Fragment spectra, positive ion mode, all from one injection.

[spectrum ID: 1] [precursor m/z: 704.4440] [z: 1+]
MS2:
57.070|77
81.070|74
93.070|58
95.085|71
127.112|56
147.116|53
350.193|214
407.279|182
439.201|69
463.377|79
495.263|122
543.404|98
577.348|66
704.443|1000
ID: Ion C36H63N3NaO9+, likely [M+Na]+ of C36H63N3O9; structure open. Class: Peptidomimetics. RT 634 s.
Ranked candidates for C36H63N3O9 [M+Na]+: Enniatin A, CCC(C)C1C(=O)OC(C(C)C)C(=O)N(C)C(C(C)CC)C(=O)OC(C(C)C)C(=O)N(C)C(C(C)CC)C(=O)OC(C(C)C)C(=O)N1C: 0.07; Enniatin C, CC(C)CC1C(=O)OC(C(C)C)C(=O)N(C)C(CC(C)C)C(=O)OC(C(C)C)C(=O)N(C)C(CC(C)C)C(=O)OC(C(C)C)C(=O)N1C: 0.04; something else: 0.89
Annotated peaks: 57.070: C4H9+; 81.070: C6H9+; 93.070: C7H9+; 95.085: C7H11+; 127.112: C8H15O+; 147.116: C11H15+; 350.193: C17H29NNaO5+; 407.279: C24H39O5+; 463.377: C29H51O4+; 543.404: C34H55O5+; 704.443: C36H63N3NaO9+ (precursor)

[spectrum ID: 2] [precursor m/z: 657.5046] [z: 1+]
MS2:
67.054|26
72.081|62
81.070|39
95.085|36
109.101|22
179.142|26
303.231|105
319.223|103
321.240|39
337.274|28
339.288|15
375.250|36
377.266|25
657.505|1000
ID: Best ion formula, uncertain: C39H70NaO6+. RT 636 s.
Annotated peaks: 67.054: C5H7+; 81.070: C6H9+; 95.085: C7H11+; 109.101: C8H13+; 179.142: C12H19O+; 303.231: C20H31O2+; 319.223: C18H32NaO3+; 321.240: C18H34NaO3+; 337.274: C21H37O3+; 339.288: C21H39O3+; 375.250: C21H36NaO4+; 377.266: C21H38NaO4+; 657.505: C39H70NaO6+ (precursor)

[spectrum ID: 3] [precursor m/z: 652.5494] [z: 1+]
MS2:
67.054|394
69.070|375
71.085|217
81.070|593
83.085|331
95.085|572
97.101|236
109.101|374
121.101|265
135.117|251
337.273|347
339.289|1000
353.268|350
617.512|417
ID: Best ion formula, uncertain: C39H74NO6+. RT 637 s.
Annotated peaks: 67.054: C5H7+; 69.070: C5H9+; 71.085: C5H11+; 81.070: C6H9+; 83.085: C6H11+; 95.085: C7H11+; 97.101: C7H13+; 109.101: C8H13+; 135.117: C10H15+; 337.273: C21H37O3+; 339.289: C21H39O3+; 353.268: C21H37O4+; 617.512: C39H69O5+ (H2O + NH3 lost)

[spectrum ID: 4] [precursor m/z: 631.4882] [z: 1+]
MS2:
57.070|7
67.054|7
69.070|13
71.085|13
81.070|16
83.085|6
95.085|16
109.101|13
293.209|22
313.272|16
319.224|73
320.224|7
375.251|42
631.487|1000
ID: Best ion formula, uncertain: C37H68NaO6+. RT 633 s.
Annotated peaks: 57.070: C4H9+; 67.054: C5H7+; 69.070: C5H9+; 71.085: C5H11+; 81.070: C6H9+; 83.085: C6H11+; 95.085: C7H11+; 109.101: C8H13+; 293.209: C16H30NaO3+; 319.224: C18H32NaO3+; 375.251: C21H36NaO4+; 631.487: C37H68NaO6+ (precursor)

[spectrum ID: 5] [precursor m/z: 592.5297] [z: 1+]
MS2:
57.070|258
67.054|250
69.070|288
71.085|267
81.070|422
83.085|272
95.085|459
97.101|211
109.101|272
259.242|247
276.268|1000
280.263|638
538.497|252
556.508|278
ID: Best ion formula, uncertain: C37H70NO4+. RT 636 s.
Annotated peaks: 57.070: C4H9+; 67.054: C5H7+; 69.070: C5H9+; 71.085: C5H11+; 81.070: C6H9+; 83.085: C6H11+; 95.085: C7H11+; 97.101: C7H13+; 109.101: C8H13+; 259.242: C19H31+; 276.268: C19H34N+; 280.263: C18H34NO+; 538.497: C37H64NO+ (3 H2O lost); 556.508: C37H66NO2+ (2 H2O lost)

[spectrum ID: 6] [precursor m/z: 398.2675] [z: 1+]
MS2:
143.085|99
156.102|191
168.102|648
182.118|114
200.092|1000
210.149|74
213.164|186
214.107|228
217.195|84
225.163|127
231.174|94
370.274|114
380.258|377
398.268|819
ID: Best ion formula, uncertain: C25H36NO3+. RT 636 s.
Ranked candidates: CC1CC(C)C2C(C=CC(C3(C)OC3C)C2C(=O)C2=C(O)C(C(C)C)N(C)C2=O)C1 as [M+H-H2O]+: 0.14; CC=C(C)C1C(C)=CC2C=CCC(C)C2C1C(O)=C1C(=O)C(C(C)C)N(C)C1=O as [M+H]+ (in silico): 0.04; something else: 0.82
Annotated peaks: 143.085: C11H11+; 156.102: C8H14NO2+; 168.102: C9H14NO2+; 182.118: C10H16NO2+; 210.149: C12H20NO2+; 213.164: C16H21+; 217.195: C16H25+; 225.163: C17H21+; 231.174: C16H23O+; 370.274: C24H36NO2+ (CO lost); 380.258: C25H34NO2+ (H2O lost); 398.268: C25H36NO3+ (precursor)

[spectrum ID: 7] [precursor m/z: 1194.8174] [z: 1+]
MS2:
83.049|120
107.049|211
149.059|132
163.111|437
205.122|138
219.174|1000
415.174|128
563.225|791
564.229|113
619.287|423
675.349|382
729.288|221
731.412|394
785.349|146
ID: [M+NH4]+ of C73H108O12, probably Antioxidant 1010, CC(C)(C)c1cc(CCC(=O)OCC(COC(=O)CCc2cc(C(C)(C)C)c(O)c(C(C)(C)C)c2)(COC(=O)CCc2cc(C(C)(C)C)c(O)c(C(C)(C)C)c2)COC(=O)CCc2cc(C(C)(C)C)c(O)c(C(C)(C)C)c2)cc(C(C)(C)C)c1O. RT 637 s.
Ranked candidates for C73H108O12 [M+NH4]+: Antioxidant 1010, CC(C)(C)c1cc(CCC(=O)OCC(COC(=O)CCc2cc(C(C)(C)C)c(O)c(C(C)(C)C)c2)(COC(=O)CCc2cc(C(C)(C)C)c(O)c(C(C)(C)C)c2)COC(=O)CCc2cc(C(C)(C)C)c(O)c(C(C)(C)C)c2)cc(C(C)(C)C)c1O: 0.85; something else: 0.15
Annotated peaks: 83.049: C5H7O+; 107.049: C7H7O+ hydroxybenzyl; 149.059: C9H9O2+; 163.111: C11H15O+; 205.122: C13H17O2+; 219.174: C15H23O+; 415.174: C23H27O7+; 675.349: C40H51O9+; 729.288: C41H45O12+; 731.412: C44H59O9+; 785.349: C45H53O12+

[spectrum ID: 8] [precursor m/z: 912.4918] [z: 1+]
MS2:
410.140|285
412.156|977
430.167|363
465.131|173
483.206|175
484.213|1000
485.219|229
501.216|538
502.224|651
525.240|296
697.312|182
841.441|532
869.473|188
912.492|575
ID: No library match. Formula: undetermined. RT 636 s.

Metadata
Organism: Alternaria
Mass spectrometer: Q Exactive
Preparation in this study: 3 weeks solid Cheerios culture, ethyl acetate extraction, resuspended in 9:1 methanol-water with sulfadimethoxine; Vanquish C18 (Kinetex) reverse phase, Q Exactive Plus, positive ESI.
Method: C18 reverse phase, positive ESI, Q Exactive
Time: 3 weeks
Material: fungal culture extract
Extract: ethyl acetate
Dataset: Chemical and Genetic Fungal Diversity
